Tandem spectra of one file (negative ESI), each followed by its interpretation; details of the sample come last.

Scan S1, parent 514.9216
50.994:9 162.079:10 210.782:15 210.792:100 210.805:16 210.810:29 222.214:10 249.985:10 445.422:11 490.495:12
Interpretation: Reads as inorganic or metal-containing ion. Retention 694 s. Energy setting: 30.

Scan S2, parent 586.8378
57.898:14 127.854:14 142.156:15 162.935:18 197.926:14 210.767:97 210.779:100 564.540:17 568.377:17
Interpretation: Reads as inorganic or metal-containing ion. Retention 695 s. Energy setting: 30.

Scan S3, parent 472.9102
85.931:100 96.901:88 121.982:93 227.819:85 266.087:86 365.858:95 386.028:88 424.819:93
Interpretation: Reads as inorganic or metal-containing ion. The spectrum may be mixed. Retention 695 s. Energy setting: 30.

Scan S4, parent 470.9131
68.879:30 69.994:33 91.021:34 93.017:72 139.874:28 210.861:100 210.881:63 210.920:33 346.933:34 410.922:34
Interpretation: Reads as inorganic or metal-containing ion. The spectrum may be mixed. Retention 695 s. Energy setting: 30.

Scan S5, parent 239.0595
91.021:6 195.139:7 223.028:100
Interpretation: Candidate ion formulas, none certain: C11H12ClN2O2-, score 0.54; C8H15O6S-, score 0.08. If right, neutral C11H13ClN2O2, [M-H]-. Retention 696 s. Energy setting: 30.

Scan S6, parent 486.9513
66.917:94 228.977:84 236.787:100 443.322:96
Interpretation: Reads as inorganic or metal-containing ion. The spectrum may be mixed. Retention 696 s. Energy setting: 30.

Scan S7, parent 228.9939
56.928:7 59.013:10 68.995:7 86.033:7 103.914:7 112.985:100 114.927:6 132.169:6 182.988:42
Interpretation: The ion is C4H3F6O4-. A better scan would help confirm this. Retention 697 s. Energy setting: 30.
Fragment ions: 182.988 C3HF6O2- (CH2O2 lost); 112.985 C2F3O2- (C2H3F3O2 lost); 68.995 CF3- (C3H3F3O4 lost); 59.013 C2H3O2- (C2F6O2 lost)

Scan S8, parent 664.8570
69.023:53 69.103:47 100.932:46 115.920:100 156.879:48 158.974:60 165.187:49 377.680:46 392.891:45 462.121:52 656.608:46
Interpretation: Reads as inorganic or metal-containing ion. Retention 697 s. Energy setting: 30.

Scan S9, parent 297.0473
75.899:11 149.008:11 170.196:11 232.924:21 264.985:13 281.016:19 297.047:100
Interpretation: Reads as metal adduct ion. The spectrum may be mixed. Retention 698 s. Energy setting: 30.

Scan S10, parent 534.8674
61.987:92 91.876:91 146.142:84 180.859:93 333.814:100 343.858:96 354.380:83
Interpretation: Reads as inorganic or metal-containing ion. Retention 698 s. Energy setting: 30.

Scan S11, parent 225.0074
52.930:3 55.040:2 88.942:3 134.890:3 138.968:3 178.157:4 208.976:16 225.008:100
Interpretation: Reads as inorganic or metal-containing ion. Retention 698 s. Energy setting: 30.

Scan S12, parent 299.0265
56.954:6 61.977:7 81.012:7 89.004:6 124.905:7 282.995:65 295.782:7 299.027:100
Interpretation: Candidate ion formulas, none certain: C9H7N4O8-, score 0.09. Retention 699 s. Energy setting: 30.

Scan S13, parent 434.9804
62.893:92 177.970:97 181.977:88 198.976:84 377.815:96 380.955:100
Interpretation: Reads as inorganic or metal-containing ion. Retention 699 s. Energy setting: 30.

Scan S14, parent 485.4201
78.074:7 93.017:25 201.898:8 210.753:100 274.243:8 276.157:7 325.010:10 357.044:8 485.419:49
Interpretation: Best ion formula, uncertain: C29H57O5-. This ion alone may not settle the call. Some main peaks are unassigned, so the spectrum may be mixed. The spectrum may be mixed. Retention 699 s. Energy setting: 30.

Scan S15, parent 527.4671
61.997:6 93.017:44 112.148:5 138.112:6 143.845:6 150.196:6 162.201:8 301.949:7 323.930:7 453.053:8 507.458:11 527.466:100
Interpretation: Best ion formula, uncertain: C32H63O5-. This ion alone may not settle the call. Retention 700 s. Energy setting: 30.

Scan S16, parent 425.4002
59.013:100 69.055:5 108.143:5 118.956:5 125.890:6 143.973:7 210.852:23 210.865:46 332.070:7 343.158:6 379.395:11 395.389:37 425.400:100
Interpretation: Precursor loses CH2O to 395.389, CH2O2 to 379.395. Retention 700 s. Energy setting: 30.

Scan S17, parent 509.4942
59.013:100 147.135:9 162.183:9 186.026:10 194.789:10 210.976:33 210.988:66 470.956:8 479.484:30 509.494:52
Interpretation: Best ion formula, uncertain: C33H65O3-. Retention 701 s. Energy setting: 30.

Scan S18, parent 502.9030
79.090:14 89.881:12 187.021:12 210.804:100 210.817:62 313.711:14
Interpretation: Reads as inorganic or metal-containing ion. Retention 701 s. Energy setting: 30.

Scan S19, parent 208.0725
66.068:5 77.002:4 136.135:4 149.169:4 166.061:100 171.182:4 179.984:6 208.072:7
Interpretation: Precursor loses C2H2O to 166.061. Candidate ion formulas, none certain: C9H10N3O3-, score 0.29. Retention 702 s. Energy setting: 30.

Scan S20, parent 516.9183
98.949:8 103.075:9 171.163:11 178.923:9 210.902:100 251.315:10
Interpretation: Reads as inorganic or metal-containing ion. Retention 702 s. Energy setting: 30.

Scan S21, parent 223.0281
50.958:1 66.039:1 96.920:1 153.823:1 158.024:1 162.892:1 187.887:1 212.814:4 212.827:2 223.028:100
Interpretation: Reads as inorganic or metal-containing ion. Retention 702 s. Energy setting: 30.

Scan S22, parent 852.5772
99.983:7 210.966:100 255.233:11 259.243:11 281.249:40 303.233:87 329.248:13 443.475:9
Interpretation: Best ion formula, uncertain: C47H83NO10P-. Retention 703 s. Energy setting: 30.
Fragment ions: 329.248 C22H33O2-; 303.233 C20H31O2-; 281.249 C18H33O2-; 259.243 C19H31-; 255.233 C16H31O2-

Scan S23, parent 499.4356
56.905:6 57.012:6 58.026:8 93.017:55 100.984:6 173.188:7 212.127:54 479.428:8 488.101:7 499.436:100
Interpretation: Best ion formula, uncertain: C30H59O5-. This ion alone may not settle the call. Some main peaks are unassigned, so the spectrum may be mixed. Retention 704 s. Energy setting: 30.

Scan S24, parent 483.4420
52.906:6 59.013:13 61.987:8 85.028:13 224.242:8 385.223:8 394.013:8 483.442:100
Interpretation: Best ion formula, uncertain: C30H59O4-. The spectrum may be mixed. Retention 705 s. Energy setting: 30.

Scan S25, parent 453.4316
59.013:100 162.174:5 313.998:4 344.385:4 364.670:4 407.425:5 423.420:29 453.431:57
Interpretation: The ion is C29H57O3-. Retention 705 s. Energy setting: 30.

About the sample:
Acquired on: Thermo Q Exactive HF-X Orbitrap
Study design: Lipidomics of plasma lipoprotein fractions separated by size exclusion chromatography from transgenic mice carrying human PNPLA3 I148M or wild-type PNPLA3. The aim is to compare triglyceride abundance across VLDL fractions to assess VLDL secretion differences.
Method: reversed phase C30, polarity switching
Run type: pooled QC
Sample metadata: chromatography: Reversed phase; Thermo Accucore C30 (150 x 2.1 mm, 2.6 µm); sec fraction: QC Pool; material: Blood (plasma)
Title: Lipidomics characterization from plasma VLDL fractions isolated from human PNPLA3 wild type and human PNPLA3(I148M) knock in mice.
